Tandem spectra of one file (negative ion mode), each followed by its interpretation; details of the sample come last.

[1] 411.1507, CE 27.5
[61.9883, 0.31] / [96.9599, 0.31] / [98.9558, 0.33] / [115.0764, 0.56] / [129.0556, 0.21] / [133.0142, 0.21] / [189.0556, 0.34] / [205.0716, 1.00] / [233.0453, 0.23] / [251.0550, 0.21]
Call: Ion formula probably C16H27O12-. Confidence 0.61.
Assigned peaks: 115.0764 C6H11O2- | 129.0556 C6H9O3- | 133.0142 C4H5O5- | 189.0556 C11H9O3- | 205.0716 C8H13O6-

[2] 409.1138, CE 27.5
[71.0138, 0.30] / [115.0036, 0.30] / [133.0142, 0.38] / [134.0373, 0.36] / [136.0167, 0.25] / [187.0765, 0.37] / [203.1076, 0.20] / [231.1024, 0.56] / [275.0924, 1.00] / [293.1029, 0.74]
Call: Likely formula C19H22O10 ([M-H]-, ion C19H21O10-). Confidence 0.73.
Assigned peaks: 71.0138 C3H3O2- | 115.0036 C4H3O4- | 133.0142 C4H5O5- | 134.0373 C8H6O2-• | 136.0167 C7H4O3-• | 187.0765 C12H11O2- | 203.1076 C13H15O2- | 231.1024 C14H15O3- | 275.0924 C15H15O5-

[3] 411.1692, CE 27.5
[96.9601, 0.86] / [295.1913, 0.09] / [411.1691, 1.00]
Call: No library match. Ranked ion formulas (unconfirmed): C17H31O9S- (81% of fragment height).

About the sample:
Species named by the depositors: Solanum nigrum
Instrument: Q Exactive
Study: Reference metabolome of Solanum nigrum, several tissues, redundant spectra removed
